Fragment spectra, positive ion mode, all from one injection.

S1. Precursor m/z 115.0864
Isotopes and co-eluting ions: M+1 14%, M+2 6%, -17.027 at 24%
70.0650:100[C4H8N+] 115.0865:6[precursor]
Interpretation: Ion formula C5H11N2O+; adduct and structure open. This scan alone may not settle the call. (p = 0.98). RT = 1067 s Energy setting: 50.
Possible structures (probability): Ornithine, NCCCC(N)C(=O)O as [M+H-H2O]+, p=0.30; prolinamide, NC(=O)C1CCCN1 as [M+H]+, p=0.05; 3-aminopiperidin-2-one, NC1CCCNC1=O as [M+H]+, p=0.03; something else, p=0.62

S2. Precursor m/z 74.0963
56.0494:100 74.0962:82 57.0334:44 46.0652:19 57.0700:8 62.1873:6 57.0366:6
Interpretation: Likely formula C4H11N ([M+H]+, ion C4H12N+). The spectrum may be mixed. RT = 1067 s Energy setting: 50.

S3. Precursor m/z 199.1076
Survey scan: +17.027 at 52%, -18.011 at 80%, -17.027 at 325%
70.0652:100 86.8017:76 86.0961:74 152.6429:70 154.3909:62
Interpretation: Ion formula C9H15N2O3+; adduct and structure open. Some main peaks are unassigned, so the spectrum may be mixed. RT = 1067 s Energy setting: 50.

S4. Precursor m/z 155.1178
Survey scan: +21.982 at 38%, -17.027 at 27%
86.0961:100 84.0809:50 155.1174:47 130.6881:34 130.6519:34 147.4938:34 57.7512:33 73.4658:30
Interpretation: Ion formula C8H15N2O+; adduct and structure open. RT = 1068 s Energy setting: 50.

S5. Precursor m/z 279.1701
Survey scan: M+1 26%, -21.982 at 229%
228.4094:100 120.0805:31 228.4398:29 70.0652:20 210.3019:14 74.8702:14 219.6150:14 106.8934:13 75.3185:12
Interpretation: Ion formula C15H23N2O3+; adduct and structure open. Some main peaks are unassigned, so the spectrum may be mixed. RT = 1068 s Energy setting: 50.

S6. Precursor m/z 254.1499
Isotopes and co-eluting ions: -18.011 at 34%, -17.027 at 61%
195.1123:100[C10H15N2O2+] 125.0707:67[C6H9N2O+] 70.0653:65[C4H8N+] 91.0941:60 112.0756:57[C6H10NO+]
Interpretation: Ion formula C12H20N3O3+; adduct and structure open. This scan alone may not settle the call. (p = 0.90). RT = 1068 s Energy setting: 50.

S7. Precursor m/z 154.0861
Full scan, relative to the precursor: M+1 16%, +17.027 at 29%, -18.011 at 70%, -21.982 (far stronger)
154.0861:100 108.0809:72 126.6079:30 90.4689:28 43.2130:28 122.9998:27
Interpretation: Ion formula C8H12NO2+; adduct and structure open. This scan alone may not settle the call. RT = 1068 s Energy setting: 50.

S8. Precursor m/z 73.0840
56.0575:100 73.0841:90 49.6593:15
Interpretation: Ion formula C4H10N+; adduct and structure open. What was isolated is the M+1 isotope of that ion. RT = 1068 s Energy setting: 50.

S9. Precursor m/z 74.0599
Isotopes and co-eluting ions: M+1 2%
74.0599:100[precursor] 56.0494:85[C3H6N+] 57.0334:38[C3H5O+] 46.0652:13[C2H8N+] 57.0699:6 40.5986:5
Interpretation: Ion formula C3H8NO+; adduct and structure open. Possibly formed in the source. (p = 1.00). RT = 1069 s Energy setting: 50.

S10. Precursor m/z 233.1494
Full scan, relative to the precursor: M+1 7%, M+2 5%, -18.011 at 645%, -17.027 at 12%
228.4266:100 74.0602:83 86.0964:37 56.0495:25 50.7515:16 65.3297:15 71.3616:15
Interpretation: Ion formula C10H21N2O4+; adduct and structure open. Some main peaks are unassigned, so the spectrum may be mixed. RT = 1069 s Energy setting: 50.

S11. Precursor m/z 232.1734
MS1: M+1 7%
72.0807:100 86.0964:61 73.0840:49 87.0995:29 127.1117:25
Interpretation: Tentatively ValylIsoleucine, CCC(C)C(NC(=O)C(N)C(C)C)C(=O)O or a related isomer (C11H22N2O3, [M+H]+). What was isolated is the M+1 isotope of that ion. (p = 0.51). RT = 1069 s Energy setting: 50.

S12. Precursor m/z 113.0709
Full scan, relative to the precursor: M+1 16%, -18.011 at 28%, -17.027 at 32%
44.0495:100[C2H6N+] 113.0710:56[precursor] 58.0707:36 81.8196:36
Interpretation: Likely formula C5H8N2O ([M+H]+, ion C5H9N2O+). This scan alone may not settle the call. (p = 0.80). RT = 1069 s Energy setting: 50.
Possible structures for C5H8N2O [M+H]+ (probability): 2,4-dimethyl-1,2-dihydroimidazol-5-one, CC1=NC(C)NC1=O, p=0.21; 1,2-dimethylimidazol-4-ol, Cc1nc(O)cn1C, p=0.06; something else, p=0.73

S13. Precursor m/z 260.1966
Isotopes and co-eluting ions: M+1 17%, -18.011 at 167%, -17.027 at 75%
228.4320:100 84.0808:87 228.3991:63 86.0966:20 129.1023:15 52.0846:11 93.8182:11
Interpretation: Likely formula C12H25N3O3 ([M+H]+, ion C12H26N3O3+). Some main peaks are unassigned, so the spectrum may be mixed. RT = 1070 s Energy setting: 50.

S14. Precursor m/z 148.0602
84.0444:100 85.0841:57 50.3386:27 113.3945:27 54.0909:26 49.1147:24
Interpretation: [M+H]+ of C5H9NO4; best candidate, uncertain: glutamic acid, NC(CCC(=O)O)C(=O)O. Some main peaks are unassigned, so the spectrum may be mixed. The spectrum may be mixed. RT = 1070 s Energy setting: 50.

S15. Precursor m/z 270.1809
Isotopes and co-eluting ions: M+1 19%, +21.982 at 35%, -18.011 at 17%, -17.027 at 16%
211.1442:100[C11H19N2O2+] 84.0804:81[C5H10N+] 112.0762:77[C6H10NO+] 225.1601:58[C12H21N2O2+] 85.0395:49[C3H5N2O+] 175.9948:47
Interpretation: Ion formula C13H24N3O3+; adduct and structure open. This scan alone may not settle the call. (p = 0.92). RT = 1070 s Energy setting: 50.

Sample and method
Sample origin: Escherichia coli
Acquired on: Thermo Orbitrap Exploris 240
Material: culture supernatant
Strain: clinical isolate
Time: 2 h
Treatment: untreated growth control
Project: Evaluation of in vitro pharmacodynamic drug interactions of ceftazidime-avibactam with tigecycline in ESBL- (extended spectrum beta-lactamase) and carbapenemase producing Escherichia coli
